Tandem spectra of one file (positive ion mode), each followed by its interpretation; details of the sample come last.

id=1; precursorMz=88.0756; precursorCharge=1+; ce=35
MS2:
58.065: 76 [C3H8N+ (CH2O lost)]
59.049: 127 [C3H7O+ (CH3N lost)]
59.987: 57
70.065: 257 [C4H8N+ (H2O lost)]
88.076: 999 [C4H10NO+ (precursor)]
Result: Likely formula C4H9NO ([M+H]+, ion C4H10NO+). Estimated probability 0.78. Retention 3.7 min.
Ranked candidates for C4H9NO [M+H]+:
5-methyl-1,3-oxazolidine, CC1CNCO1: 12%
3-amino-2-methylprop-2-en-1-ol, CC(=CN)CO: 6%
1-ethylaziridin-2-ol, CCN1CC1O: 6%
something else: 76%

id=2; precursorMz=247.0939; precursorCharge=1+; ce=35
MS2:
136.062: 999 [C5H6N5+]
247.094: 214 [C10H11N6O2+ (precursor)]
Result: Likely formula C10H10N6O2 ([M+H]+, ion C10H11N6O2+). A better scan would help confirm this. Estimated probability 0.90. Retention 3.7 min.
Ranked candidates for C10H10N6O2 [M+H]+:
Nc1ncnc2c1ncn2C1CCC(=O)NC1=O (in silico): 8%
O=C1CCC(C(=O)Nc2ncnc3nc[nH]c23)N1 (in silico): 3%
something else: 89%

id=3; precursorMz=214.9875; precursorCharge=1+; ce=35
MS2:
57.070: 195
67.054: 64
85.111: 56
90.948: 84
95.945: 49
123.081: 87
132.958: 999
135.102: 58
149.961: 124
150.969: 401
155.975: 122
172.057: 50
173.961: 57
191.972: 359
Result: Likely inorganic or metal-containing ion. Estimated probability 0.80. Retention 3.8 min.

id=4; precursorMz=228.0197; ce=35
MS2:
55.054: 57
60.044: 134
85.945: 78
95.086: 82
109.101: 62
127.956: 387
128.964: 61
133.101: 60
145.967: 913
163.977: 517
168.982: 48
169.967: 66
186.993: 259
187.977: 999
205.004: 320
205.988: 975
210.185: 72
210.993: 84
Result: Likely inorganic or metal-containing ion. Estimated probability 0.80. Retention 3.8 min.

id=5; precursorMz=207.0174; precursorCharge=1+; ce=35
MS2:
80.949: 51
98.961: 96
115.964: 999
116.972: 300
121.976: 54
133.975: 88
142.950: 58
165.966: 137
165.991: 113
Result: Likely inorganic or metal-containing ion. Estimated probability 0.80. Retention 3.8 min.

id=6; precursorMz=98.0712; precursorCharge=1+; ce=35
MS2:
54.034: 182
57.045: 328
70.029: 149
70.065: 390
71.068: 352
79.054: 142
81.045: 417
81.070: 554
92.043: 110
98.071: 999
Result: Neutral losses: NH3 to 81.045. By mass alone: 81.070 C6H9+, 81.045 C4H5N2+, 70.065 C4H8N+, 57.045 C2H5N2+, 54.034 C3H4N+. Possible markers: 70.065 (proline immonium). No formula scored well. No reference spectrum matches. The spectrum may be mixed. Retention 3.8 min.

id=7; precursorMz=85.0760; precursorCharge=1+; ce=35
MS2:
56.049: 160 [C3H6N+ (CH3N lost)]
68.049: 189 [C4H6N+ (NH3 lost)]
85.076: 999 [C4H9N2+ (precursor)]
Result: Ion formula C4H9N2+; adduct and structure open. A better scan would help confirm this. Estimated probability 0.98. Retention 3.8 min.
Ranked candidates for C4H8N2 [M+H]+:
4-aminobutanenitrile, N#CCCCN: 10%
2-methylpropane-1,3-diimine, CC(C=N)C=N: 3%
something else: 87%

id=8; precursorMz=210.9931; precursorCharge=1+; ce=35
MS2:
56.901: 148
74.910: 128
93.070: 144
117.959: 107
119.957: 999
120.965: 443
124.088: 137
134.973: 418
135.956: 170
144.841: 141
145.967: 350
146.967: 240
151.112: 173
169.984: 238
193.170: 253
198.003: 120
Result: Likely inorganic or metal-containing ion. Estimated probability 0.80. Retention 3.8 min.

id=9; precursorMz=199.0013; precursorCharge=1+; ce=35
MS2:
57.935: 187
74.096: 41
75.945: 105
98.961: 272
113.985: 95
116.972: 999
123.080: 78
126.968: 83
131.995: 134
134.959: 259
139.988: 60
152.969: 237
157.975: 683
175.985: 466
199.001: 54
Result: Likely inorganic or metal-containing ion. Estimated probability 0.80. Retention 3.8 min.

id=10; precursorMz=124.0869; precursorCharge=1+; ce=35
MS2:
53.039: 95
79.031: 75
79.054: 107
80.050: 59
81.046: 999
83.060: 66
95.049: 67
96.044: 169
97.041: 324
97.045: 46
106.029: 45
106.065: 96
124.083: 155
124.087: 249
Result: Likely formula C6H9N3 ([M+H]+, ion C6H10N3+). The spectrum may be mixed. Retention 3.8 min.

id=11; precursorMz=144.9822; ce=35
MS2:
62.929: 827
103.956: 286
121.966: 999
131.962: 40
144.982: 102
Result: Likely inorganic or metal-containing ion. A better scan would help confirm this. Estimated probability 0.78. Retention 3.8 min.

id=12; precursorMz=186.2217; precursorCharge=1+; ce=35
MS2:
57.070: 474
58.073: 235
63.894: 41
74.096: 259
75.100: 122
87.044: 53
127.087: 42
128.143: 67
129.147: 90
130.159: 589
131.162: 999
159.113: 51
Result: Ion formula C12H28N+; adduct and structure open. Much of the strong signal is not assigned to this ion. Retention 3.8 min.

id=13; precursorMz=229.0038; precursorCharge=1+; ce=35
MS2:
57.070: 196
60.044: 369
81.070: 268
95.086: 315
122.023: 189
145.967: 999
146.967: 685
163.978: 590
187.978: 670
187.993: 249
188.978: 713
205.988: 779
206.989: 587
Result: Likely inorganic or metal-containing ion. Estimated probability 0.80. Retention 3.8 min.

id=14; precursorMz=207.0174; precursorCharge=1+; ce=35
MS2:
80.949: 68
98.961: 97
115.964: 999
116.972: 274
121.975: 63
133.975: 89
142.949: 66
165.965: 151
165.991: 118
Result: Likely inorganic or metal-containing ion. Estimated probability 0.80. Retention 3.8 min.

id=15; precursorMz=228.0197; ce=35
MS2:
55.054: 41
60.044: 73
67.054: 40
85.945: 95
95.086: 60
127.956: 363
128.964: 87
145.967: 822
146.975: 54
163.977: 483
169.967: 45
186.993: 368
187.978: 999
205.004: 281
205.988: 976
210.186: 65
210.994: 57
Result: Likely inorganic or metal-containing ion. Estimated probability 0.80. Retention 3.8 min.

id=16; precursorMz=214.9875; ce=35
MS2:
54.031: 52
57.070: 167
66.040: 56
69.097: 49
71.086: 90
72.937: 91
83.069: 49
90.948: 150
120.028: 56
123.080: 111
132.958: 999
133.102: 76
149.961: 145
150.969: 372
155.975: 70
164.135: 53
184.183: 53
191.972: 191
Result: Likely inorganic or metal-containing ion. Estimated probability 0.80. Retention 3.8 min.

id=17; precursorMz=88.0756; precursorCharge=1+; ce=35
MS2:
59.049: 220 [C3H7O+ (CH3N lost)]
70.065: 335 [C4H8N+ (H2O lost)]
88.076: 999 [C4H10NO+ (precursor)]
Result: Ion formula C4H10NO+; adduct and structure open. A better scan would help confirm this. Estimated probability 0.97. Retention 3.9 min.
Ranked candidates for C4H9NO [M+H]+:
1,2-dimethylaziridin-2-ol, CN1CC1(C)O: 32%
prop-2-enoxymethanamine, C=CCOCN: 11%
cyclopropyloxymethanamine, NCOC1CC1: 9%
2-(1-Aziridinyl)ethanol, OCCN1CC1: 4%
something else: 44%

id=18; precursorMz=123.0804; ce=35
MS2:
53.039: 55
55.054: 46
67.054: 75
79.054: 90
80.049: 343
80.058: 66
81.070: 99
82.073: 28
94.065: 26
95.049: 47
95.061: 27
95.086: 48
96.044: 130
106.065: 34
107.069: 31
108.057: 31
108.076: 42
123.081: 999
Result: Likely formula C8H10O ([M+H]+, ion C8H11O+). The spectrum may be mixed. Retention 3.9 min.

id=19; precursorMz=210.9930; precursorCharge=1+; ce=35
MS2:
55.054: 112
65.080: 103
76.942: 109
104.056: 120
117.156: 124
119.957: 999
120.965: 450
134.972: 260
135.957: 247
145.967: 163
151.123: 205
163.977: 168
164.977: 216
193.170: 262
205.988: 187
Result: Likely inorganic or metal-containing ion. Estimated probability 0.80. Retention 3.9 min.

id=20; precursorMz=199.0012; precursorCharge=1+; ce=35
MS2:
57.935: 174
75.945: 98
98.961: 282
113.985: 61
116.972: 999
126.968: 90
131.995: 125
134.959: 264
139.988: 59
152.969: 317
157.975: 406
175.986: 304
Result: Likely inorganic or metal-containing ion. Estimated probability 0.80. Retention 3.9 min.

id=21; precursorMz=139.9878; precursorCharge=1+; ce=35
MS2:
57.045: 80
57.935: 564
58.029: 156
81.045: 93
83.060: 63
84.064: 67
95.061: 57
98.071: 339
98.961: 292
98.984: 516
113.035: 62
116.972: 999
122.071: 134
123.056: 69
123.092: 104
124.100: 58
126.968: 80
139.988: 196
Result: No formula scored well. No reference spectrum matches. The spectrum may be mixed. Retention 3.9 min.

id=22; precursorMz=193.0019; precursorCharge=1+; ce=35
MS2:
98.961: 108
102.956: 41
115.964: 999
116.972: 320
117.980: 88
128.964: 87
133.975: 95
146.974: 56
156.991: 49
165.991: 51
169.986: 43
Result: Likely inorganic or metal-containing ion. Estimated probability 0.80. Retention 3.9 min.

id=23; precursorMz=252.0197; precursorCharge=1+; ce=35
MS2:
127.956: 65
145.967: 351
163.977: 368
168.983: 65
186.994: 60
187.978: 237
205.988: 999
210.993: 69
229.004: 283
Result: Likely inorganic or metal-containing ion. Estimated probability 0.80. Retention 3.9 min.

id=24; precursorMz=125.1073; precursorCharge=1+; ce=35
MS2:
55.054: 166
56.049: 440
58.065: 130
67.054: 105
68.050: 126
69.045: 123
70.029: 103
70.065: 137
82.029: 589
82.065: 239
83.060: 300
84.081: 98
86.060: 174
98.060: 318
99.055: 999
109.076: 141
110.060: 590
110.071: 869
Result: Ion formula C7H13N2+; adduct and structure open. A better scan would help confirm this. Much of the strong signal is not assigned to this ion. Retention 3.9 min.

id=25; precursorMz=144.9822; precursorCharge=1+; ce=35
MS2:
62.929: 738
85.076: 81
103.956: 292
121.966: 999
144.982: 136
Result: Likely inorganic or metal-containing ion. A better scan would help confirm this. Estimated probability 0.78. Retention 3.9 min.

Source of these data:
Sample origin: Homo sapiens
Instrument: Thermo Orbitrap Fusion Lumos Tribrid
Method: HILIC positive mode
Clinical group: leukemia
Material: pre-infusion CD19 CAR-T cells
Sample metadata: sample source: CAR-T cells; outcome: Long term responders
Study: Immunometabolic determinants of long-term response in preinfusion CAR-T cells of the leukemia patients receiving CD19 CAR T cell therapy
